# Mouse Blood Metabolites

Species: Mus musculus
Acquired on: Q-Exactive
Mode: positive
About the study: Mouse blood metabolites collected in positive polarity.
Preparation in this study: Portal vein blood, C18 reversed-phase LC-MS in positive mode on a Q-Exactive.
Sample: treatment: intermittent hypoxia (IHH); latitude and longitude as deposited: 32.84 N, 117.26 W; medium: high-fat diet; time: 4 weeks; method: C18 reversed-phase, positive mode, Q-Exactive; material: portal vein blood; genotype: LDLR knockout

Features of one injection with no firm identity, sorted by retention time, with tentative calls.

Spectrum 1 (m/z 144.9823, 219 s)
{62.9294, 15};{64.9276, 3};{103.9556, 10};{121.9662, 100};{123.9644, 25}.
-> Likely inorganic or metal-containing ion.

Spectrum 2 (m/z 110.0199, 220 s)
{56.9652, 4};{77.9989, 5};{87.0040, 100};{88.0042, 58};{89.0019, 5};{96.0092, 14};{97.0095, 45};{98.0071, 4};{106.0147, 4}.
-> Likely magnesium adduct ion: MgC2H4N3O+.

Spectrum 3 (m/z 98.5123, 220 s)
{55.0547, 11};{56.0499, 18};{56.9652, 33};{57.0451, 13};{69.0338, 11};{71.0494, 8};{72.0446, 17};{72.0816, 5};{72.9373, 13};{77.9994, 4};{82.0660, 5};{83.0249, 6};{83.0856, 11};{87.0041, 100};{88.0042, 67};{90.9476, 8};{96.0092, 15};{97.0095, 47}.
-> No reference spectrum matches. Formula: undetermined.

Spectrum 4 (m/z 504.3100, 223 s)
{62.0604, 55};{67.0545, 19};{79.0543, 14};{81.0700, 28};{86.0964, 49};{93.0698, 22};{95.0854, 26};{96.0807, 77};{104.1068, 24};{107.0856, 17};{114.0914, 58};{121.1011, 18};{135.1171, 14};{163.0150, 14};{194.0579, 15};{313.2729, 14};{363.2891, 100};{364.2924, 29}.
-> Ion formula probably C25H47NO7P+. A better scan would help confirm this.
Annotated peaks: 62.0604 C2H8NO+ | 67.0545 C5H7+ | 79.0543 C6H7+ | 81.0700 C6H9+ | 86.0964 C5H12N+ | 93.0698 C7H9+ | 95.0854 C7H11+ | 96.0807 C6H10N+ | 104.1068 C5H14NO+ | 107.0856 C8H11+ | 114.0914 C6H12NO+ | 121.1011 C9H13+ | 135.1171 C10H15+ | 163.0150 C5H8O4P+ | 194.0579 C6H13NO4P+ | 313.2729 C19H37O3+ | 363.2891 C23H39O3+

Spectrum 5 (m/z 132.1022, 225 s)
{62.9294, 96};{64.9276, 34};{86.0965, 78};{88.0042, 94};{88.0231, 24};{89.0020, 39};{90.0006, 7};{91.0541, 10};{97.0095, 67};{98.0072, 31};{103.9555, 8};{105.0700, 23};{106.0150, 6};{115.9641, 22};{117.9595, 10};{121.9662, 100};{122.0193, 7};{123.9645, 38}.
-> Composition C6H14NO2+; not identified further. Much of the strong signal is not assigned to this ion.

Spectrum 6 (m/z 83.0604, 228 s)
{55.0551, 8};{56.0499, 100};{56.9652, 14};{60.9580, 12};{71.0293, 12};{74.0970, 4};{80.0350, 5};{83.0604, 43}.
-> [M+H]+ of C4H6N2; best candidate, uncertain: Fomepizole, Cc1cn[nH]c1. Likely class: Azoles.
Annotated peaks: 56.0499 C3H6N+ loss of HCN | 83.0604 C4H7N2+ precursor
Candidates for C4H6N2 [M+H]+, with the chance of each: Fomepizole, Cc1cn[nH]c1 0.50 | 4-methylimidazole, Cc1cnc[nH]1 0.07 | not listed 0.43

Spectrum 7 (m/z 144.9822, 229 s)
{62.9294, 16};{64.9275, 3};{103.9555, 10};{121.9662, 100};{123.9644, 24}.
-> Likely inorganic or metal-containing ion.

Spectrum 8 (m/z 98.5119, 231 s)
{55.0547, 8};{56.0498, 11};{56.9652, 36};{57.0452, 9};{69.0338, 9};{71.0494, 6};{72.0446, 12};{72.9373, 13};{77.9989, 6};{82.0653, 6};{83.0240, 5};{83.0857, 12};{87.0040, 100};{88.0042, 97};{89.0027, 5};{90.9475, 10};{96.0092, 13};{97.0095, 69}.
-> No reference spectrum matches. Formula: undetermined.
